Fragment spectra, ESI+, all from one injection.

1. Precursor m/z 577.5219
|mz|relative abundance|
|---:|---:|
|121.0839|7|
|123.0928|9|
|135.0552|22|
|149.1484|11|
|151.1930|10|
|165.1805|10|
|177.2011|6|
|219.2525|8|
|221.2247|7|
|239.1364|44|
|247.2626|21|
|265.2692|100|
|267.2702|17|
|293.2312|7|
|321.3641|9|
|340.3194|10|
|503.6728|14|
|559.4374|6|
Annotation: Composition C37H69O4+; not identified further. This scan alone may not settle the call. Some main peaks are unassigned, so the spectrum may be mixed. Eluted at 929 s.

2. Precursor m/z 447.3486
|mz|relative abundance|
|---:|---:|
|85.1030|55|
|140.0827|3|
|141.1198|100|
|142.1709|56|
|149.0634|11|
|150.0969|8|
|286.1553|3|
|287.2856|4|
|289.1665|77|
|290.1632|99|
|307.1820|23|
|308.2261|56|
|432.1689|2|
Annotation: Tentative composition C28H47O4+. This scan alone may not settle the call. Some main peaks are unassigned, so the spectrum may be mixed. Eluted at 939 s.

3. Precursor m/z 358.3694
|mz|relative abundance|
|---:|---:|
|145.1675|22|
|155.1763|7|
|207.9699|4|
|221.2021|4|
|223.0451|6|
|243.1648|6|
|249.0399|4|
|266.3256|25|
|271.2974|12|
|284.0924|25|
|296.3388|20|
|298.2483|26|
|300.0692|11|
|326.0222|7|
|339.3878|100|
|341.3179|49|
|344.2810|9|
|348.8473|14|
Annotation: Tentative composition C22H48NO2+. Eluted at 912 s.

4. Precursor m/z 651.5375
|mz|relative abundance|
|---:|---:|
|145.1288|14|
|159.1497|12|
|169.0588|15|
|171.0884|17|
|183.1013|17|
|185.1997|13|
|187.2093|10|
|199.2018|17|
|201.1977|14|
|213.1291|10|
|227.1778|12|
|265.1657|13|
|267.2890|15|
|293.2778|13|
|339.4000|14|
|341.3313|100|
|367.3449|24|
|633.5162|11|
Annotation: Composition C43H71O4+; not identified further. This scan alone may not settle the call. Some main peaks are unassigned, so the spectrum may be mixed. Eluted at 925 s.

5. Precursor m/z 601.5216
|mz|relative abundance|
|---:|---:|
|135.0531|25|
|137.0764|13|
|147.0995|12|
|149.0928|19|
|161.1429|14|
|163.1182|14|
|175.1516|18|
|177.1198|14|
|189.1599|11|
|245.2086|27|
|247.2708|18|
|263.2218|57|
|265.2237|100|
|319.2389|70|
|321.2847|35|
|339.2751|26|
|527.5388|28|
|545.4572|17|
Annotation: Tentative composition C39H69O4+. Some main peaks are unassigned, so the spectrum may be mixed. Eluted at 934 s.

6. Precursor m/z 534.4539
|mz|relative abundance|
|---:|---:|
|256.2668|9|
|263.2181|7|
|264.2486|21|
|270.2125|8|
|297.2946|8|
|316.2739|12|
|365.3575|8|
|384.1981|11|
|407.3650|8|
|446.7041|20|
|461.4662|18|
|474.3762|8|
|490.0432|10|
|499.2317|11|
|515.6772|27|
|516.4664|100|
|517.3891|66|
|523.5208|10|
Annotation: Tentative composition C33H60NO4+. This scan alone may not settle the call. Some main peaks are unassigned, so the spectrum may be mixed. Eluted at 910 s.

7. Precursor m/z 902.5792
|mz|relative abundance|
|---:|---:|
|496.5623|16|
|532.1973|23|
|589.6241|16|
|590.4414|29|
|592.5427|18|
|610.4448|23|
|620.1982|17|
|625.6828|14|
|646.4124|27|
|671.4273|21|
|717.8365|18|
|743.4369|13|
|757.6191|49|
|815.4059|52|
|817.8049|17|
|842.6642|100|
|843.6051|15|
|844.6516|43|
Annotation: Tentative composition C47H85NO13P+. Eluted at 923 s.

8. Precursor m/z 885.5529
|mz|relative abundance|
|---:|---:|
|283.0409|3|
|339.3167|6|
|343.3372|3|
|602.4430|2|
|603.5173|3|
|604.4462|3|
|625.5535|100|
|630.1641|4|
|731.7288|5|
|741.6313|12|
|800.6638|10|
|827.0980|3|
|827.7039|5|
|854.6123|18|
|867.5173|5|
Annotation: Tentative composition C47H82O13P+. This scan alone may not settle the call. Eluted at 927 s.

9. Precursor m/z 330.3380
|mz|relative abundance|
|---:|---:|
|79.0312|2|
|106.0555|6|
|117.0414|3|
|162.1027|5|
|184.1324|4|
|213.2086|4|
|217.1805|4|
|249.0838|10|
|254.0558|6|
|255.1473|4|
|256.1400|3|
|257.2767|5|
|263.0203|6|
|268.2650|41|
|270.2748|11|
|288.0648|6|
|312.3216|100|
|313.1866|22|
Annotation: Tentative composition C20H44NO2+. Some main peaks are unassigned, so the spectrum may be mixed. Eluted at 941 s.

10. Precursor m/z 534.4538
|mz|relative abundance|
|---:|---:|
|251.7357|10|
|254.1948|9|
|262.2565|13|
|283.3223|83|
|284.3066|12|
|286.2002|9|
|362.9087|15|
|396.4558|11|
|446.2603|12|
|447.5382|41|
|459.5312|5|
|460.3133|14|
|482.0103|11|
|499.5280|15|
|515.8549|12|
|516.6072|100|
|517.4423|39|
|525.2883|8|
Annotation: Tentative composition C33H60NO4+. This scan alone may not settle the call. Some main peaks are unassigned, so the spectrum may be mixed. Eluted at 940 s.

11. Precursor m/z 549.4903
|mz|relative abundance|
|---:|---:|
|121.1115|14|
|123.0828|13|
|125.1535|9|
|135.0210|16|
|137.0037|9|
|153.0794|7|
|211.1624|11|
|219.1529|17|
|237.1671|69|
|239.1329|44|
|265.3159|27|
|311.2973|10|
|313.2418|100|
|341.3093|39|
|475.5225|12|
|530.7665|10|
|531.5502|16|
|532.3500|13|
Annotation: Composition C35H65O4+; not identified further. This scan alone may not settle the call. Some main peaks are unassigned, so the spectrum may be mixed. Eluted at 934 s.

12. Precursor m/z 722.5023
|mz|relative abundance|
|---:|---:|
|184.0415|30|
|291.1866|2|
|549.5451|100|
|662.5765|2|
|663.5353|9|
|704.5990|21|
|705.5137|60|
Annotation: Tentative composition C37H73NO10P+. This scan alone may not settle the call. Eluted at 937 s.

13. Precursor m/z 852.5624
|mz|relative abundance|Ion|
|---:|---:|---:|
|265.0062|3||
|283.0018|100|C11H8O7P+|
|569.5768|3||
|570.5747|31||
|591.6612|3||
|592.5731|31||
|610.5417|6|C37H72NO5+|
Annotation: Tentative composition C43H83NO13P+. This scan alone may not settle the call. (p = 0.76). Eluted at 951 s.

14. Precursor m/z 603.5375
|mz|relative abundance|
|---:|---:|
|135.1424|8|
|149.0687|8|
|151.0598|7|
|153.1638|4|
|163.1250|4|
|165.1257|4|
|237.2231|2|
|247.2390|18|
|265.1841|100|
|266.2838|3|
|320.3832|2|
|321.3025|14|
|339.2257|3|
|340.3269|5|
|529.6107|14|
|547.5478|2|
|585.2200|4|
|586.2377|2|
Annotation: Tentative composition C39H71O4+. Some main peaks are unassigned, so the spectrum may be mixed. Eluted at 944 s.

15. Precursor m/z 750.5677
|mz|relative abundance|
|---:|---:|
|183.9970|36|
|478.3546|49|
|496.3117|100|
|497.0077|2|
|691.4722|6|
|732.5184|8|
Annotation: Tentative composition C40H81NO9P+. This scan alone may not settle the call. Eluted at 919 s.

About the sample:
Organism or sample type: Homo sapiens
Instrument: LTQ Orbitrap Velos
Preparation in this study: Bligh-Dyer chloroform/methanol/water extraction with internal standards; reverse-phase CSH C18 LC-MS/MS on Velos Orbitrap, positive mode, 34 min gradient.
Time: 48 h
Strain: HEK293T
Treatment: viral protein NSP1 plasmid
Material: cells
Project: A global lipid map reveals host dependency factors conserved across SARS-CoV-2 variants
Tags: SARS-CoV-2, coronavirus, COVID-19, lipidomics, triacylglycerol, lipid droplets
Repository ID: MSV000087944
